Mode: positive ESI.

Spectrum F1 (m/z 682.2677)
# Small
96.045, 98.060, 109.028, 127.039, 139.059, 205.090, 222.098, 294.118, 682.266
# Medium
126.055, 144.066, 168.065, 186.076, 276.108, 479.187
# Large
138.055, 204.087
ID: Tentatively CC(=O)NC1C(O)OC(CO)C(OC2OC(CO)C(OC3OC(CO)C(O)C(O)C3NC(C)=O)C(OC(C)C(=O)O)C2NC(C)=O)C1O (C27H45N3O18, [M+H-H2O]+). Likely class: Organooxygen compounds. Estimated probability 0.50. It comes off at 139 s.
Assigned peaks: 682.266 precursor; 479.187 C19H31N2O12+; 276.108 C11H18NO7+; 222.098 C8H16NO6+; 204.087 C8H14NO5+; 186.076 C8H12NO4+; 168.065 C8H10NO3+; 144.066 C6H10NO3+; 138.055 C7H8NO2+; 126.055 C6H8NO2+; 98.060 C5H8NO+; 96.045 C5H6NO+
Structure candidates for C27H45N3O18 [M+H-H2O]+, most likely first: CC(=O)NC1C(O)OC(CO)C(OC2OC(CO)C(OC3OC(CO)C(O)C(O)C3NC(C)=O)C(OC(C)C(=O)O)C2NC(C)=O)C1O, p=50%; other, p=50%

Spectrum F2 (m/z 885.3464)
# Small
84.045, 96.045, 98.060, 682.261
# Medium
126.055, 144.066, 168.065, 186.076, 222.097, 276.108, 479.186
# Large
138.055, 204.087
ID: By mass alone: 144.066 C6H10NO3+, 84.045 C4H6NO+. It comes off at 132 s.

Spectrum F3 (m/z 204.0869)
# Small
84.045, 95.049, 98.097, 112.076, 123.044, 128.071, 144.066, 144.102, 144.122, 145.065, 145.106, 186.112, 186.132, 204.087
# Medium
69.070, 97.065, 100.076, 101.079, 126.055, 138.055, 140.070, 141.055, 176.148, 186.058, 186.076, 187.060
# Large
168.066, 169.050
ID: Likely formula C8H13NO5 ([M+H]+, ion C8H14NO5+). Estimated probability 0.86. It comes off at 140 s.
Assigned peaks: 204.087 precursor; 187.060 C8H11O5+ (loss of NH3); 186.076 C8H12NO4+ (loss of H2O); 169.050 C8H9O4+ (loss of H2O + NH3); 168.066 C8H10NO3+ (loss of 2 H2O); 144.066 C6H10NO3+ (loss of C2H4O2); 141.055 C7H9O3+ (loss of CH5NO2); 140.070 C7H10NO2+ (loss of CH2O2 + H2O); 138.055 C7H8NO2+ (loss of CH6O3); 126.055 C6H8NO2+ (loss of C2H6O3); 123.044 C7H7O2+ (loss of CH7NO3); 112.076 C6H10NO+ (loss of C2H4O4); 100.076 C5H10NO+; 97.065 C6H9O+; 95.049 C6H7O+; 69.070 C5H9+

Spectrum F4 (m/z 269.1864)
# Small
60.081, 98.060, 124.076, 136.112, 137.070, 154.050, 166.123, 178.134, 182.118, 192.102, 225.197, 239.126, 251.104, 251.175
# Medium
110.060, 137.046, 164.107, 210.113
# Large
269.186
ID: The ion is C14H25N2O3+. This scan alone may not settle the call. Estimated probability 0.92. It comes off at 140 s.
Assigned peaks: 269.186 precursor; 251.175 C14H23N2O2+ (loss of H2O); 210.113 C11H16NO3+ (loss of C3H9N); 166.123 C10H16NO+; 164.107 C10H14NO+; 110.060 C6H8NO+; 98.060 C5H8NO+; 60.081 C3H10N+

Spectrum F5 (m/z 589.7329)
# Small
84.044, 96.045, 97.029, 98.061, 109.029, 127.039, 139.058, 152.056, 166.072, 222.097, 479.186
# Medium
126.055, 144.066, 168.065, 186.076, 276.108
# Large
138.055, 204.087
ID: By mass alone: 144.066 C6H10NO3+, 84.044 C4H6NO+. It comes off at 136 s.

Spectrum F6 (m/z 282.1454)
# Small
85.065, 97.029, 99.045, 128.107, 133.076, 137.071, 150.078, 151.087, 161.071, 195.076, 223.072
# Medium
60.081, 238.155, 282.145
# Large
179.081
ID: Best ion formula, uncertain: C13H20N3O4+. Estimated probability 0.67. It comes off at 137 s.
Assigned peaks: 282.145 precursor; 238.155 C12H20N3O2+ (loss of CO2); 223.072 C10H11N2O4+ (loss of C3H9N); 179.081 C9H11N2O2+; 161.071 C9H9N2O+; 97.029 C5H5O2+; 60.081 C3H10N+

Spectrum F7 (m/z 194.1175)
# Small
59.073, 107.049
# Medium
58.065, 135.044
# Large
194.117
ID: Tentatively (4-carboxyphenyl)methyl-trimethylazanium, C[N+](C)(C)Cc1ccc(C(=O)O)cc1 or a related isomer (C11H16NO2, [M]+). Estimated probability 0.52. It comes off at 130 s.
Assigned peaks: 194.117 precursor; 135.044 C8H7O2+ (loss of C3H9N); 107.049 C7H7O+ (loss of C4H9NO); 58.065 C3H8N+
Structure candidates for C11H16NO2 [M]+, most likely first: (4-carboxyphenyl)methyl-trimethylazanium, C[N+](C)(C)Cc1ccc(C(=O)O)cc1, p=35%; (3-carboxyphenyl)methyl-trimethylazanium, C[N+](C)(C)Cc1cccc(C(=O)O)c1, p=6%; other, p=59%

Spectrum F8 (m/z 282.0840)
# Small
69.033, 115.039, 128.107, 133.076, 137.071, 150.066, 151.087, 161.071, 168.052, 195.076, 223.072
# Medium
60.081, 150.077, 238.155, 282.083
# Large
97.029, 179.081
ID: Likely formula C10H11N5O5 ([M+H]+, ion C10H12N5O5+). This scan alone may not settle the call. Estimated probability 0.83. It comes off at 134 s.
Assigned peaks: 282.083 precursor; 179.081 C9H11N2O2+; 168.052 C5H6N5O2+; 161.071 C9H9N2O+; 150.077 C6H8N5+; 97.029 C5H5O2+
Structure candidates, most likely first: Nc1nc2c(nc3n2C2OC(CO3)C(O)C2O)c(=O)[nH]1 as [M+H]+, p=14%; 8-hydroxyguanosine, Nc1nc2c([nH]c(=O)n2C2OC(CO)C(O)C2O)c(=O)[nH]1 as [M+H-H2O]+, p=11%; other, p=75%

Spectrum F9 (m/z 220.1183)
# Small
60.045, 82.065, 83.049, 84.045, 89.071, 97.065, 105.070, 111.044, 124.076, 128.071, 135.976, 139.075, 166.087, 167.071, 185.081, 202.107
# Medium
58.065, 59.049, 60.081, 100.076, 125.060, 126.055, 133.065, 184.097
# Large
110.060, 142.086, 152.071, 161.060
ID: Likely formula C9H17NO5 ([M+H]+, ion C9H18NO5+). Likely class: Organooxygen compounds. Estimated probability 0.98. It comes off at 138 s.
Assigned peaks: 202.107 C9H16NO4+ (loss of H2O); 185.081 C9H13O4+ (loss of H2O + NH3); 184.097 C9H14NO3+ (loss of 2 H2O); 167.071 C9H11O3+ (loss of 2 H2O + NH3); 152.071 C8H10NO2+ (loss of CH8O3); 142.086 C7H12NO2+ (loss of C2H6O3); 139.075 C8H11O2+ (loss of CH7NO3); 128.071 C6H10NO2+ (loss of C3H8O3); 126.055 C6H8NO2+ (loss of C3H10O3); 125.060 C7H9O2+ (loss of C2H9NO3); 124.076 C7H10NO+ (loss of C2H8O4); 111.044 C6H7O2+; 110.060 C6H8NO+; 100.076 C5H10NO+; 97.065 C6H9O+; 84.045 C4H6NO+; 83.049 C5H7O+; 82.065 C5H8N+; 60.081 C3H10N+; 60.045 C2H6NO+; 59.049 C3H7O+; 58.065 C3H8N+
Structure candidates for C9H17NO5 [M+H]+, most likely first: N-(2,4-dihydroxy-5-methoxy-6-methyloxan-3-yl)acetamide, COC1C(C)OC(O)C(NC(C)=O)C1O, p=25%; COC1C(O)OC(C)C(NC(C)=O)C1O, p=8%; other, p=67%

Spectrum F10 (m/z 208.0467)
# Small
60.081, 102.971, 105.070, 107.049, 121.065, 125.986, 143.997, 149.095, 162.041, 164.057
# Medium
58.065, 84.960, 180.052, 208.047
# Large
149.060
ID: The ion is C7H6N5O3+. It comes off at 135 s.

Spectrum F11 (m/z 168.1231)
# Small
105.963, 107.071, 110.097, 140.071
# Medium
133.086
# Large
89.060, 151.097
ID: Likely Triethylene glycol, OCCOCCOCCO (C6H14O4, [M+NH4]+). Estimated probability 0.81. It comes off at 130 s.
Assigned peaks: 151.097 C6H15O4+ (loss of NH3); 133.086 C6H13O3+ (loss of H2O + NH3); 107.071 C4H11O3+ (loss of C2H7NO); 89.060 C4H9O2+ (loss of C2H9NO2)
Structure candidates for C6H14O4 [M+NH4]+, most likely first: Triethylene glycol, OCCOCCOCCO, p=81%; other, p=19%

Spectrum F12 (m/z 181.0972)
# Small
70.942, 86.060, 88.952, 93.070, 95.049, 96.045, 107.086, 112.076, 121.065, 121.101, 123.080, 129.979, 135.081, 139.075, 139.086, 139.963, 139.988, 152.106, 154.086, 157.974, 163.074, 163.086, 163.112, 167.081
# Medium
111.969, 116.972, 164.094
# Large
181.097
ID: The ion is C9H13N2O2+. This scan alone may not settle the call. It comes off at 141 s.

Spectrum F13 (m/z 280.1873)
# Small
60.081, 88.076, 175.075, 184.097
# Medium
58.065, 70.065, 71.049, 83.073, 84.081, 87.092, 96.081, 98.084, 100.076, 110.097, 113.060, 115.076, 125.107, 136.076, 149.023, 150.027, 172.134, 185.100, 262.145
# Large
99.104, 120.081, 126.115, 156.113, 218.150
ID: By mass alone: 172.134 C9H18NO2+, 115.076 C6H11O2+, 113.060 C6H9O2+, 110.097 C7H12N+, 100.076 C5H10NO+, 96.081 C6H10N+, 88.076 C4H10NO+, 87.092 C4H11N2+, 84.081 C5H10N+, 70.065 C4H8N+, 60.081 C3H10N+, 58.065 C3H8N+. Often a marker: 84.081 (lysine or pipecolate immonium), 70.065 (proline immonium); isomers are possible. It comes off at 128 s.

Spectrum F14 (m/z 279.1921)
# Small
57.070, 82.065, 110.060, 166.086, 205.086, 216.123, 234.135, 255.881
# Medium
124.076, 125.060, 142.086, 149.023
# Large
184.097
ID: Best ion formula, uncertain: C12H27N2O5+. Another ion of the same compound would help confirm this. Estimated probability 0.70. It comes off at 132 s.
Assigned peaks: 216.123 C10H18NO4+ (loss of C2H9NO); 184.097 C9H14NO3+ (loss of C3H13NO2); 142.086 C7H12NO2+; 125.060 C7H9O2+; 124.076 C7H10NO+; 110.060 C6H8NO+

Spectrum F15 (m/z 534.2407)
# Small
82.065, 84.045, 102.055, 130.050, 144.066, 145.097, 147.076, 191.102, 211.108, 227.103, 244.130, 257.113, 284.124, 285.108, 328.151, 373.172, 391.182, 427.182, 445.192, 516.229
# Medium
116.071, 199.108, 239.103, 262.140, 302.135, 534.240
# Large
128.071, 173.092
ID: By mass alone: 173.092 C7H13N2O3+, 144.066 C6H10NO3+, 116.071 C5H10NO2+, 102.055 C4H8NO2+. It comes off at 130 s.

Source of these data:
Species named by the depositors: Cyanobacteria
Mass spectrometer: Q Exactive
Preparation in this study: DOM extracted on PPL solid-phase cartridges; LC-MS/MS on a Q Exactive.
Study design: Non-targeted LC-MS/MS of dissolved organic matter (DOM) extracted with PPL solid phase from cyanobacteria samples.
Material: dissolved organic matter PPL extract
Extract: PPL solid phase extraction
Data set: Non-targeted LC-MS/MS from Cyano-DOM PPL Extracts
